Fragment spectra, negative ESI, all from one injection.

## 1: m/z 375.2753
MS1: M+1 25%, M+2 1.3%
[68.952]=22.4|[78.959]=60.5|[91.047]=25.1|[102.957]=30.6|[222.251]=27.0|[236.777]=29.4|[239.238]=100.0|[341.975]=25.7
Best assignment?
Tentative composition C20H39O6-. Much of the strong signal is not assigned to this ion. Observed at 12.0 min. Energy setting: 35.

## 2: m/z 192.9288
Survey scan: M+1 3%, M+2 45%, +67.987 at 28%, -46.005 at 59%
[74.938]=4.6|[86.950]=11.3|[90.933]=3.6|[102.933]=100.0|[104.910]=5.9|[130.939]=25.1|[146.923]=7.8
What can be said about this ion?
Reads as inorganic or metal-containing ion. Estimated probability 0.80. Observed at 11.9 min. Energy setting: 35.

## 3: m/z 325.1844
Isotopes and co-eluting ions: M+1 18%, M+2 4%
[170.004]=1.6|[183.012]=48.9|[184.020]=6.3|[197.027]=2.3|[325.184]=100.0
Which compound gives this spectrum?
Tentatively 4-dodecan-6-ylbenzenesulfonic acid, CCCCCCC(CCCCC)c1ccc(S(=O)(=O)O)cc1 or a related isomer (C18H30O3S, [M-H]-). Likely class: Benzene and substituted derivatives. Estimated probability 0.52. Observed at 12.0 min. Energy setting: 35.
Candidates for C18H30O3S [M-H]-, with the chance of each: 0.30 4-dodecan-3-ylbenzenesulfonic acid, CCCCCCCCCC(CC)c1ccc(S(=O)(=O)O)cc1; 0.09 4-dodecan-2-ylbenzenesulfonic acid, CCCCCCCCCCC(C)c1ccc(S(=O)(=O)O)cc1; 0.03 4-dodecan-6-ylbenzenesulfonic acid, CCCCCCC(CCCCC)c1ccc(S(=O)(=O)O)cc1; 0.03 4-(4,6,8-trimethylnonan-3-yl)benzenesulfonic acid, CCC(c1ccc(S(=O)(=O)O)cc1)C(C)CC(C)CC(C)C; 0.55 something else
Peaks: 183.012 C8H7O3S- (C10H22 lost); 184.020 C8H8O3S-•; 197.027 C9H9O3S- (C9H20 lost); 325.184 precursor

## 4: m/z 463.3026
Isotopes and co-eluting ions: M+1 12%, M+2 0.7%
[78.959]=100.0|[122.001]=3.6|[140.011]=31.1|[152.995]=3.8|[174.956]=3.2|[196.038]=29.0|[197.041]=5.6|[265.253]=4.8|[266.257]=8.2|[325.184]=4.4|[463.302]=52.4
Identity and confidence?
Probably LPE O-18:2, C23H46NO6P, as [M-H]-. The selected precursor is its M+1 isotope peak. Estimated probability 0.73. Observed at 12.0 min. Energy setting: 35.

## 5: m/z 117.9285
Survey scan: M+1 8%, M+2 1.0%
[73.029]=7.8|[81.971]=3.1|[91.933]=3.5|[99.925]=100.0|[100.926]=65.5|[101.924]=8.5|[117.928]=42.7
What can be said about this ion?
Reads as inorganic or metal-containing ion. Estimated probability 0.80. Observed at 11.9 min. Energy setting: 35.

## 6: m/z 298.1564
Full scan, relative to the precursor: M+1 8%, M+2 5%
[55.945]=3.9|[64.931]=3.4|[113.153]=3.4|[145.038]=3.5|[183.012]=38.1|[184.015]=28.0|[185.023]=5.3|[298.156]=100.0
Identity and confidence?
Likely formula C16H26O3S ([M-H]-, ion C16H25O3S-). Likely class: Benzene and substituted derivatives. The selected precursor is its M+1 isotope peak. Estimated probability 0.93. Observed at 11.9 min. Energy setting: 35.

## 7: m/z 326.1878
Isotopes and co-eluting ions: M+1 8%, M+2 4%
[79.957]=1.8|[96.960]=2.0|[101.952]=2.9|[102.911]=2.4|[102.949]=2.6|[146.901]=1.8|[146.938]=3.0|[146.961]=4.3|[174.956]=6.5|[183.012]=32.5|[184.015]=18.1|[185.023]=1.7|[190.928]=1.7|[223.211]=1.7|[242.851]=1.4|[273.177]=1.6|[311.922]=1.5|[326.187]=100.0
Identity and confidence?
Likely formula C18H30O3S ([M-H]-, ion C18H29O3S-). The selected precursor is its M+1 isotope peak. Estimated probability 0.93. Observed at 12.0 min. Energy setting: 35.

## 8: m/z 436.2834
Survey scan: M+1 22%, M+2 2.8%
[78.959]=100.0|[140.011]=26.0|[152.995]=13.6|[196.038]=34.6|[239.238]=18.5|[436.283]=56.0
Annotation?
A weak lead: LPE O-16:1, C21H44NO6P, [M-H]-. Estimated probability 0.52. Observed at 11.9 min. Energy setting: 35.
Peaks: 78.959 O3P-; 140.011 C2H7NO4P-; 152.995 C3H6O5P-; 196.038 C5H11NO5P-; 239.238 C16H31O- (C5H12NO5P lost); 436.283 precursor

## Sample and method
Organism: Homo sapiens
Mass spectrometer: Thermo Fusion Tribrid Orbitrap
Study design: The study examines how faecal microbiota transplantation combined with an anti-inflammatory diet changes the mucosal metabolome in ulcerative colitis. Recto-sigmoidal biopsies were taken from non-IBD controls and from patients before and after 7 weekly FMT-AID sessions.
Material: colon biopsy
Clinical group: non-IBD control
Treatment: none (non-IBD control)
Sample metadata: factor: Control; sample source: Biopsy
Title: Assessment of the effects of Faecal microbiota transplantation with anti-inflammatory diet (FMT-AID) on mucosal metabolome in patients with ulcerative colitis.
